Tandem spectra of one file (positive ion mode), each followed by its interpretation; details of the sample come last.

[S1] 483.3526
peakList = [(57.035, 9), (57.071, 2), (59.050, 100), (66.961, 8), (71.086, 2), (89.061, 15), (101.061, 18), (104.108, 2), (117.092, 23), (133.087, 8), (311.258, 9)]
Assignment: Likely PPG (8), CC(O)COC(C)COC(C)COC(C)COC(C)COC(C)COC(C)COC(C)CO or a close isomer (C24H50O9, [M+H]+). Class: Organooxygen compounds. This scan alone may not settle the call. (p = 0.76). Retention 26.3 min.
Structure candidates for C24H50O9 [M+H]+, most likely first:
PPG (8), CC(O)COC(C)COC(C)COC(C)COC(C)COC(C)COC(C)COC(C)CO (0.38)
CC(O)COC(C)COC(C)COC(C)COCC(C)OCC(C)OCC(C)OCC(C)O (0.12)
none of these (0.50)
Peak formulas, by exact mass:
57.035 C3H5O+
59.050 C3H7O+
89.061 C4H9O2+
101.061 C5H9O2+
117.092 C6H13O2+
133.087 C6H13O3+

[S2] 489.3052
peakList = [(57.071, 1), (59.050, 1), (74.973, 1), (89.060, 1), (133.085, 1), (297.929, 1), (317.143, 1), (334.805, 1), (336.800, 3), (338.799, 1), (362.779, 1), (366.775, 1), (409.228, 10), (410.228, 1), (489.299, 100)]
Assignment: By mass alone: 89.060 C4H9O2+, 59.050 C3H7O+, 57.071 C4H9+. No confident formula. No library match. Retention 26.3 min.

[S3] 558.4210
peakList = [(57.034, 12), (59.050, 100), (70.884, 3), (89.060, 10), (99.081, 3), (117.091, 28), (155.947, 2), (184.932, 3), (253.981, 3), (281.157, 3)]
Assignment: Tentatively PPG (9), CC(O)COC(C)COC(C)COC(C)COC(C)COC(C)COC(C)COC(C)COC(C)CO (C27H56O10, [M+NH4]+). Class: Organooxygen compounds. (p = 0.57). Retention 26.3 min.
Structure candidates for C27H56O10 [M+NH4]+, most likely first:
PPG (9), CC(O)COC(C)COC(C)COC(C)COC(C)COC(C)COC(C)COC(C)COC(C)CO (0.57)
none of these (0.43)
Peak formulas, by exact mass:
57.034 C3H5O+
59.050 C3H7O+
89.060 C4H9O2+
117.091 C6H13O2+

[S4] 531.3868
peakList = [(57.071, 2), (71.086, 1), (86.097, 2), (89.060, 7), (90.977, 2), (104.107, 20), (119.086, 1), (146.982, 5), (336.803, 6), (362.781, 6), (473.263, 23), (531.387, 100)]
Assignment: By mass alone: 119.086 C9H11+, 104.107 C5H14NO+, 89.060 C4H9O2+, 86.097 C5H12N+, 71.086 C5H11+. Possible markers: 104.107 (choline), 89.060 (polyethylene glycol unit). No confident formula. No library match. Retention 26.4 min.

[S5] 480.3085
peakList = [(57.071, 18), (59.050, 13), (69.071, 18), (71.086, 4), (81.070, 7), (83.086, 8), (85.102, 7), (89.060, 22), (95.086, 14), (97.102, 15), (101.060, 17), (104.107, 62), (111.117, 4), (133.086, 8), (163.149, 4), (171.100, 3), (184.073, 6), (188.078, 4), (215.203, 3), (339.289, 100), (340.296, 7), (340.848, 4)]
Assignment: Ion formula C23H47NO7P+; adduct and structure open. Class: Glycerophospholipids. (p = 1.00). Retention 26.4 min.
Peak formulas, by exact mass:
57.071 C4H9+
59.050 C3H7O+
69.071 C5H9+
71.086 C5H11+
81.070 C6H9+
83.086 C6H11+
85.102 C6H13+
89.060 C4H9O2+
95.086 C7H11+
97.102 C7H13+
101.060 C5H9O2+
104.107 C5H14NO+
133.086 C6H13O3+
184.073 C5H15NO4P+

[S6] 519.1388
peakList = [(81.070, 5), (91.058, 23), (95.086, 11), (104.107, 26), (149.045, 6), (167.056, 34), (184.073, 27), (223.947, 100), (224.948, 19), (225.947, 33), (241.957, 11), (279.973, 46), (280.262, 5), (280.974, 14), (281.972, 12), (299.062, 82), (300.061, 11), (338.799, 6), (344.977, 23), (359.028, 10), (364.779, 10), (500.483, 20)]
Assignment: Likely siloxane background ion. This scan alone may not settle the call. (p = 0.93). Retention 26.4 min.

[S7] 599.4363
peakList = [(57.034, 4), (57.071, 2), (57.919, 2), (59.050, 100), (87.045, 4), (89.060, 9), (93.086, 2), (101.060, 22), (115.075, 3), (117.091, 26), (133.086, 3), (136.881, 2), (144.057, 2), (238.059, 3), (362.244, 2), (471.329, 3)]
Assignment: Tentatively CC(O)COC(C)COC(C)COC(C)COC(C)COCC(C)OCC(C)OCC(C)OCC(C)OCC(C)O or a related isomer (C30H62O11, [M+H]+). Class: Organooxygen compounds. (p = 0.52). Retention 26.4 min.
Structure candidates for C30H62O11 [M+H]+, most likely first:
PPG (10), CC(O)COC(C)COC(C)COC(C)COC(C)COC(C)COC(C)COC(C)COC(C)COC(C)CO (0.30)
CC(O)COC(C)COC(C)COC(C)COC(C)COCC(C)OCC(C)OCC(C)OCC(C)OCC(C)O (0.13)
none of these (0.57)
Peak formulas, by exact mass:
57.034 C3H5O+
59.050 C3H7O+
89.060 C4H9O2+
101.060 C5H9O2+
117.091 C6H13O2+

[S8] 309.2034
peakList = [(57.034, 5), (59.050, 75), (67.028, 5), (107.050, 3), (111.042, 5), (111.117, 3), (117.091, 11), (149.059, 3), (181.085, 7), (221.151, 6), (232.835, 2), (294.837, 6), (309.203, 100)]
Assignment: Tentatively 2,2,4-Trimethyl-1,3-pentadienol diisobutyrate, CC(C)C(=O)OCC(C)(C)C(OC(=O)C(C)C)C(C)C (C16H30O4, [M+Na]+). (p = 0.52). Retention 26.4 min.
Structure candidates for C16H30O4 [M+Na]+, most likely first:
2,2,4-Trimethyl-1,3-pentadienol diisobutyrate, CC(C)C(=O)OCC(C)(C)C(OC(=O)C(C)C)C(C)C (0.52)
none of these (0.48)
Peak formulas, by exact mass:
57.034 C3H5O+
59.050 C3H7O+
111.042 C4H8NaO2+
117.091 C6H13O2+
221.151 C12H22NaO2+ loss of C4H8O2
309.203 C16H30NaO4+ precursor

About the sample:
Organism: Bathymodiolus gladius
Mass spectrometer: Q Exactive
Preparation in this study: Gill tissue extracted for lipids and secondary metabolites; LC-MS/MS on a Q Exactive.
Material: gill tissue
Dataset: Bathymodiolus comp
Keywords: metabolomics
MassIVE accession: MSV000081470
